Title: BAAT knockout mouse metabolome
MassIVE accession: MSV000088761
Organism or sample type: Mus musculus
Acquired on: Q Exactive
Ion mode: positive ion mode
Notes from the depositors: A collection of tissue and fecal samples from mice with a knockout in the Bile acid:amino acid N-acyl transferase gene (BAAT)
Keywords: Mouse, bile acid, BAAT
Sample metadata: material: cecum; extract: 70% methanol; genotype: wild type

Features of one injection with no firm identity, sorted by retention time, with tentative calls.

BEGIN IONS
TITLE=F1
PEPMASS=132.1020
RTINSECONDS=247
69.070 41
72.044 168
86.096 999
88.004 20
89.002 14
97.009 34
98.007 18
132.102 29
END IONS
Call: Tentatively Leucine, CC(C)CC(N)C(=O)O or a related isomer (C6H13NO2, [M+H]+). Likely class: Carboxylic acids and derivatives.
Structure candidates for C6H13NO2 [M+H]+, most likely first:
Leucine, CC(C)CC(N)C(=O)O, p=0.68
Isoleucine, CCC(C)C(N)C(=O)O, p=0.04
not listed, p=0.28
Fragment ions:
m/z 132.102 C6H14NO2+ precursor
m/z 86.096 C5H12N+ loss of CH2O2
m/z 72.044 C3H6NO+ loss of C3H8O
m/z 69.070 C5H9+ loss of CH5NO2

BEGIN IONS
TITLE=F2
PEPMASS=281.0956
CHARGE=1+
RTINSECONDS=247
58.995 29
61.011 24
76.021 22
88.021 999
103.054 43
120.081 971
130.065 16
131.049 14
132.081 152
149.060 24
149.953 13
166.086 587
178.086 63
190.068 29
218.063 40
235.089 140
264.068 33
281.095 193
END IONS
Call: [M+H]+ of C13H16N2O3S; probably 3-phenyl-2-(1,3-thiazolidine-4-carbonylamino)propanoic acid, O=C(O)C(Cc1ccccc1)NC(=O)C1CSCN1 or a near isomer.
Structure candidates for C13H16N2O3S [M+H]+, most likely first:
3-phenyl-2-(1,3-thiazolidine-4-carbonylamino)propanoic acid, O=C(O)C(Cc1ccccc1)NC(=O)C1CSCN1, p=0.71
not listed, p=0.29
Fragment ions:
m/z 281.095 C13H17N2O3S+ precursor
m/z 235.089 C12H15N2OS+ loss of CH2O2
m/z 218.063 C12H12NOS+ loss of CH5NO2
m/z 178.086 C10H12NO2+
m/z 166.086 C9H12NO2+
m/z 132.081 C9H10N+
m/z 120.081 C8H10N+
m/z 103.054 C8H7+
m/z 88.021 C3H6NS+

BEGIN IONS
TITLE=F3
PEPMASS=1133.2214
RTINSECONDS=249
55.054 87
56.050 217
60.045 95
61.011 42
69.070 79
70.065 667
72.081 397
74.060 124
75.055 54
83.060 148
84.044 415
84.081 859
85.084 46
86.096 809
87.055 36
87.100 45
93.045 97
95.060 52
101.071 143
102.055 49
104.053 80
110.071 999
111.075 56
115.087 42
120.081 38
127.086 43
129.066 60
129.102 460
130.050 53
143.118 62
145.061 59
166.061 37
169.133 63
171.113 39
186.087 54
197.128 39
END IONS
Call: Low-mass fragments fit 169.133 C9H17N2O+, 145.061 C5H9N2O3+, 143.118 C7H15N2O+, 130.050 C5H8NO3+, 129.102 C6H13N2O+, 129.066 C5H9N2O2+, 110.071 C5H8N3+, 101.071 C4H9N2O+, 95.060 C5H7N2+, 93.045 C5H5N2+, 86.096 C5H12N+, 84.081 C5H10N+, 84.044 C4H6NO+, 83.060 C4H7N2+, 75.055 C2H7N2O+, 74.060 C3H8NO+, 72.081 C4H10N+, 70.065 C4H8N+, 69.070 C5H9+, 60.045 C2H6NO+, 56.050 C3H6N+, 55.054 C4H7+.

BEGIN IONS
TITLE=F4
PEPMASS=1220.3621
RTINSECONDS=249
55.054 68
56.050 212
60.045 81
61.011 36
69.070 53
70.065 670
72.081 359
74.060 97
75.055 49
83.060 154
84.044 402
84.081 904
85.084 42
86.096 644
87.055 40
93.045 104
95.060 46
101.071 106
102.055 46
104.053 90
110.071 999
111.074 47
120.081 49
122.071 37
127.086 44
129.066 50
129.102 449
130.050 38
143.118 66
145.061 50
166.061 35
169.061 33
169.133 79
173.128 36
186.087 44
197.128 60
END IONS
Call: Low-mass fragments fit 169.133 C9H17N2O+, 145.061 C5H9N2O3+, 143.118 C7H15N2O+, 129.102 C6H13N2O+, 110.071 C5H8N3+, 101.071 C4H9N2O+, 93.045 C5H5N2+, 86.096 C5H12N+, 84.081 C5H10N+, 84.044 C4H6NO+, 83.060 C4H7N2+, 74.060 C3H8NO+, 72.081 C4H10N+, 70.065 C4H8N+, 69.070 C5H9+, 60.045 C2H6NO+, 56.050 C3H6N+, 55.054 C4H7+.

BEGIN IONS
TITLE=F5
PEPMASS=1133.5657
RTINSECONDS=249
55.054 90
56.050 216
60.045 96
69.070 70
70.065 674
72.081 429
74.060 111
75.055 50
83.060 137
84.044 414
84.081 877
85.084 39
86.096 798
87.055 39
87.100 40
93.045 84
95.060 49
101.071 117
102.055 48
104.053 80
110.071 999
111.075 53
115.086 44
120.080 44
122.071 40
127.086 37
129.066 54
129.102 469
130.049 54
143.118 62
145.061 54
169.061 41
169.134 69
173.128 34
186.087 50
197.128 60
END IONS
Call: Likely formula C25H41N5O9 ([2M+Na]+, ion C50H82N10NaO18+). This ion alone may not settle the call.
Fragment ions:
m/z 197.128 C10H17N2O2+
m/z 186.087 C7H12N3O3+
m/z 169.134 C9H17N2O+
m/z 169.061 C7H9N2O3+
m/z 145.061 C5H9N2O3+
m/z 143.118 C7H15N2O+
m/z 130.049 C5H8NO3+
m/z 129.102 C6H13N2O+
m/z 129.066 C5H9N2O2+
m/z 122.071 C6H8N3+
m/z 120.080 C8H10N+
m/z 115.086 C5H11N2O+
m/z 110.071 C5H8N3+
m/z 102.055 C4H8NO2+
m/z 101.071 C4H9N2O+
m/z 95.060 C5H7N2+
m/z 93.045 C5H5N2+
m/z 86.096 C5H12N+
m/z 84.081 C5H10N+
m/z 84.044 C4H6NO+
m/z 83.060 C4H7N2+
m/z 75.055 C2H7N2O+
m/z 74.060 C3H8NO+
m/z 72.081 C4H10N+
m/z 70.065 C4H8N+
m/z 69.070 C5H9+
m/z 60.045 C2H6NO+
m/z 56.050 C3H6N+
m/z 55.054 C4H7+

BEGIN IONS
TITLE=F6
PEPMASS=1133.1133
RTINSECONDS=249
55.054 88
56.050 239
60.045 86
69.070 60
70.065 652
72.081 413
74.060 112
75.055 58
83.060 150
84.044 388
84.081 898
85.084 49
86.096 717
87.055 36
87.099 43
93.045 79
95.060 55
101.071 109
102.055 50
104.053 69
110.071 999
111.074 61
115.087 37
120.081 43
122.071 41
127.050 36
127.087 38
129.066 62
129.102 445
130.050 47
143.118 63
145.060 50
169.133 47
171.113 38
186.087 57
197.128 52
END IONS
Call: Low-mass fragments fit 143.118 C7H15N2O+, 129.102 C6H13N2O+, 129.066 C5H9N2O2+, 110.071 C5H8N3+, 101.071 C4H9N2O+, 95.060 C5H7N2+, 93.045 C5H5N2+, 86.096 C5H12N+, 84.081 C5H10N+, 84.044 C4H6NO+, 83.060 C4H7N2+, 75.055 C2H7N2O+, 74.060 C3H8NO+, 72.081 C4H10N+, 70.065 C4H8N+, 69.070 C5H9+, 60.045 C2H6NO+, 56.050 C3H6N+, 55.054 C4H7+.

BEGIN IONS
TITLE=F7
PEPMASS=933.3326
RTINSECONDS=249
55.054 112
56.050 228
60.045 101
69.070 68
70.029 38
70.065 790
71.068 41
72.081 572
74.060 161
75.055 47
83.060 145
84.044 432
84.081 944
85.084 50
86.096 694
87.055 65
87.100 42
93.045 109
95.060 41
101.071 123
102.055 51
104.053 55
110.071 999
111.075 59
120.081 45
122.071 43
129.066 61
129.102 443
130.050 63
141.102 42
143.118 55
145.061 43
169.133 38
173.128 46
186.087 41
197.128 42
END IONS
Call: Low-mass fragments fit 143.118 C7H15N2O+, 130.050 C5H8NO3+, 129.102 C6H13N2O+, 129.066 C5H9N2O2+, 110.071 C5H8N3+, 102.055 C4H8NO2+, 101.071 C4H9N2O+, 93.045 C5H5N2+, 87.055 C3H7N2O+, 86.096 C5H12N+, 84.081 C5H10N+, 84.044 C4H6NO+, 83.060 C4H7N2+, 74.060 C3H8NO+, 72.081 C4H10N+, 70.065 C4H8N+, 69.070 C5H9+, 60.045 C2H6NO+, 56.050 C3H6N+, 55.054 C4H7+.

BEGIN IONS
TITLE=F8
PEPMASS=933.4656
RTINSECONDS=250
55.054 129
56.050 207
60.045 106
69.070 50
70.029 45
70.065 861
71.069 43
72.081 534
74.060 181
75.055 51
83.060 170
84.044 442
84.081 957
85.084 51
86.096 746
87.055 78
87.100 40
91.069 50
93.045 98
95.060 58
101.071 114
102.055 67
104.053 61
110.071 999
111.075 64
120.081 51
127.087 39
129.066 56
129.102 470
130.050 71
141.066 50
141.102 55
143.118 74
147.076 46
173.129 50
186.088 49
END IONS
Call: Low-mass fragments fit 143.118 C7H15N2O+, 141.102 C7H13N2O+, 130.050 C5H8NO3+, 129.102 C6H13N2O+, 129.066 C5H9N2O2+, 120.081 C8H10N+, 110.071 C5H8N3+, 102.055 C4H8NO2+, 101.071 C4H9N2O+, 95.060 C5H7N2+, 93.045 C5H5N2+, 87.055 C3H7N2O+, 86.096 C5H12N+, 84.081 C5H10N+, 84.044 C4H6NO+, 83.060 C4H7N2+, 75.055 C2H7N2O+, 74.060 C3H8NO+, 72.081 C4H10N+, 70.065 C4H8N+, 69.070 C5H9+, 60.045 C2H6NO+, 56.050 C3H6N+, 55.054 C4H7+.

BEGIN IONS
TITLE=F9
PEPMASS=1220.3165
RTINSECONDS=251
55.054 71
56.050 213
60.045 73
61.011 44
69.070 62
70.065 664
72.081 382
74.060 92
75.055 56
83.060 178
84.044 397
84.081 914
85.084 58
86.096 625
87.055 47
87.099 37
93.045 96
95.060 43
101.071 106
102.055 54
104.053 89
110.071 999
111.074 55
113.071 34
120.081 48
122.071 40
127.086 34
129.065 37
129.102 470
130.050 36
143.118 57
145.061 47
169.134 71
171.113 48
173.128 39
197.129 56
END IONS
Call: Low-mass fragments fit 169.134 C9H17N2O+, 143.118 C7H15N2O+, 129.102 C6H13N2O+, 110.071 C5H8N3+, 102.055 C4H8NO2+, 101.071 C4H9N2O+, 93.045 C5H5N2+, 86.096 C5H12N+, 84.081 C5H10N+, 84.044 C4H6NO+, 83.060 C4H7N2+, 75.055 C2H7N2O+, 74.060 C3H8NO+, 72.081 C4H10N+, 70.065 C4H8N+, 69.070 C5H9+, 60.045 C2H6NO+, 56.050 C3H6N+, 55.054 C4H7+.

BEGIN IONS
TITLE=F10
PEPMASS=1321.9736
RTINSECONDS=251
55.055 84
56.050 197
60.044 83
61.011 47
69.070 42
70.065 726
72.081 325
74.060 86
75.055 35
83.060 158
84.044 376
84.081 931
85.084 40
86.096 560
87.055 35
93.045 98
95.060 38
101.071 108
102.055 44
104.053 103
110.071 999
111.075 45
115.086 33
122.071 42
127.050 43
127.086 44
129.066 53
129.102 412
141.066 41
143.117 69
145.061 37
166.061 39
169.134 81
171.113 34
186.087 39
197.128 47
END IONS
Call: Low-mass fragments fit 169.134 C9H17N2O+, 143.117 C7H15N2O+, 129.102 C6H13N2O+, 129.066 C5H9N2O2+, 110.071 C5H8N3+, 101.071 C4H9N2O+, 93.045 C5H5N2+, 86.096 C5H12N+, 84.081 C5H10N+, 84.044 C4H6NO+, 83.060 C4H7N2+, 74.060 C3H8NO+, 72.081 C4H10N+, 70.065 C4H8N+, 60.044 C2H6NO+, 56.050 C3H6N+, 55.055 C4H7+.

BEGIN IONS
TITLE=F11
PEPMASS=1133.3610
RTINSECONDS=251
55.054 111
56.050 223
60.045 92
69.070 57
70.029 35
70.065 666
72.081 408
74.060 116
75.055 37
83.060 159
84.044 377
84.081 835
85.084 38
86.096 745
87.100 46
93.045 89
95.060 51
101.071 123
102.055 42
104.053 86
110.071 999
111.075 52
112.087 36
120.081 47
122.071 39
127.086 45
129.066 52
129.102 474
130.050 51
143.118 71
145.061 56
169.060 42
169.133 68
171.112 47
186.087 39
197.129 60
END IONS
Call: Low-mass fragments fit 169.133 C9H17N2O+, 145.061 C5H9N2O3+, 143.118 C7H15N2O+, 130.050 C5H8NO3+, 129.102 C6H13N2O+, 129.066 C5H9N2O2+, 110.071 C5H8N3+, 101.071 C4H9N2O+, 95.060 C5H7N2+, 93.045 C5H5N2+, 86.096 C5H12N+, 84.081 C5H10N+, 84.044 C4H6NO+, 83.060 C4H7N2+, 74.060 C3H8NO+, 72.081 C4H10N+, 70.065 C4H8N+, 69.070 C5H9+, 60.045 C2H6NO+, 56.050 C3H6N+, 55.054 C4H7+.

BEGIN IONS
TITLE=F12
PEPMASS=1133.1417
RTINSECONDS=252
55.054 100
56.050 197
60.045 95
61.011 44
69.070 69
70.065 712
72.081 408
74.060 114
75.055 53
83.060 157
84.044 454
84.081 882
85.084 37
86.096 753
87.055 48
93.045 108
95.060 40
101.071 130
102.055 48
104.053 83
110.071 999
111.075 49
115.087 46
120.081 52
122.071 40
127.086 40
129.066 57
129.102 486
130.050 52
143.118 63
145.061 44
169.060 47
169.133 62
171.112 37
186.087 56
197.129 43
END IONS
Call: Low-mass fragments fit 169.133 C9H17N2O+, 143.118 C7H15N2O+, 130.050 C5H8NO3+, 129.102 C6H13N2O+, 129.066 C5H9N2O2+, 120.081 C8H10N+, 110.071 C5H8N3+, 101.071 C4H9N2O+, 93.045 C5H5N2+, 86.096 C5H12N+, 84.081 C5H10N+, 84.044 C4H6NO+, 83.060 C4H7N2+, 75.055 C2H7N2O+, 74.060 C3H8NO+, 72.081 C4H10N+, 70.065 C4H8N+, 69.070 C5H9+, 60.045 C2H6NO+, 56.050 C3H6N+, 55.054 C4H7+.

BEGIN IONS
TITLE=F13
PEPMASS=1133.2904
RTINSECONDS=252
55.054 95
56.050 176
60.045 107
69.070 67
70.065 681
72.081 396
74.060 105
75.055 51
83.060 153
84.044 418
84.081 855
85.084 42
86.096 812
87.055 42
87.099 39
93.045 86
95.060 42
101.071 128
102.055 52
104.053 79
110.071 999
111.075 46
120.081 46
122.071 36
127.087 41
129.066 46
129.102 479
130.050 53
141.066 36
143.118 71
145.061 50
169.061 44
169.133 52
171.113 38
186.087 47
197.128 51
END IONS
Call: Low-mass fragments fit 169.133 C9H17N2O+, 145.061 C5H9N2O3+, 143.118 C7H15N2O+, 130.050 C5H8NO3+, 129.102 C6H13N2O+, 110.071 C5H8N3+, 102.055 C4H8NO2+, 101.071 C4H9N2O+, 93.045 C5H5N2+, 86.096 C5H12N+, 84.081 C5H10N+, 84.044 C4H6NO+, 83.060 C4H7N2+, 75.055 C2H7N2O+, 74.060 C3H8NO+, 72.081 C4H10N+, 70.065 C4H8N+, 69.070 C5H9+, 60.045 C2H6NO+, 56.050 C3H6N+, 55.054 C4H7+.

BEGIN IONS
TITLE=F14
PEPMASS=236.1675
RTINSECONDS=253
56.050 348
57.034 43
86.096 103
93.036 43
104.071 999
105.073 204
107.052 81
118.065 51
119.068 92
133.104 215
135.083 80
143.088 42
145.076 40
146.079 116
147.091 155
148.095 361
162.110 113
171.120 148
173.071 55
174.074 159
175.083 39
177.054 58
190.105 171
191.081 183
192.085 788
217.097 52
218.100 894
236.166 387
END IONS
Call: Low-mass fragments fit 104.071 C4H10NO2+, 86.096 C5H12N+.

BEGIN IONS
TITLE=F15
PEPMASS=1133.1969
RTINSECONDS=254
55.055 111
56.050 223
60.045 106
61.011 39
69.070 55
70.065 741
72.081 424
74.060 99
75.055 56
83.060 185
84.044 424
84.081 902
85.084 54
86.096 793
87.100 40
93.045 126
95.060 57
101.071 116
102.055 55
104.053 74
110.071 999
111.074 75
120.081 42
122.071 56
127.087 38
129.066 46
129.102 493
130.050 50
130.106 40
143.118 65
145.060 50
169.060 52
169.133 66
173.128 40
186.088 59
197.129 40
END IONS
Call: Low-mass fragments fit 169.133 C9H17N2O+, 169.060 C7H9N2O3+, 145.060 C5H9N2O3+, 143.118 C7H15N2O+, 129.102 C6H13N2O+, 122.071 C6H8N3+, 110.071 C5H8N3+, 102.055 C4H8NO2+, 101.071 C4H9N2O+, 95.060 C5H7N2+, 93.045 C5H5N2+, 86.096 C5H12N+, 84.081 C5H10N+, 84.044 C4H6NO+, 83.060 C4H7N2+, 75.055 C2H7N2O+, 74.060 C3H8NO+, 72.081 C4H10N+, 70.065 C4H8N+, 69.070 C5H9+, 60.045 C2H6NO+, 56.050 C3H6N+, 55.055 C4H7+.

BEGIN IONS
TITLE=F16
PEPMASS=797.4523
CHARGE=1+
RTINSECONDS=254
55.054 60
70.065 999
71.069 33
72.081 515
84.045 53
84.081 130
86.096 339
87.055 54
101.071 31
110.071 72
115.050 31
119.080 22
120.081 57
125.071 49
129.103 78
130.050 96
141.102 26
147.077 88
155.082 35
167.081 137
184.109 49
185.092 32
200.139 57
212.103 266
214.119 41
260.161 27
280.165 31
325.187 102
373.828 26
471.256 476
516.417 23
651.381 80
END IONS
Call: Likely formula C35H60N10O11 ([M+H]+, ion C35H61N10O11+).
Fragment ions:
m/z 651.381 C30H51N8O8+
m/z 212.103 C9H14N3O3+
m/z 200.139 C9H18N3O2+
m/z 184.109 C8H14N3O2+
m/z 167.081 C8H11N2O2+
m/z 147.077 C5H11N2O3+
m/z 130.050 C5H8NO3+
m/z 129.103 C6H13N2O+
m/z 125.071 C6H9N2O+
m/z 120.081 C8H10N+
m/z 110.071 C5H8N3+
m/z 87.055 C3H7N2O+
m/z 86.096 C5H12N+
m/z 84.081 C5H10N+
m/z 84.045 C4H6NO+
m/z 72.081 C4H10N+
m/z 70.065 C4H8N+
m/z 55.054 C4H7+
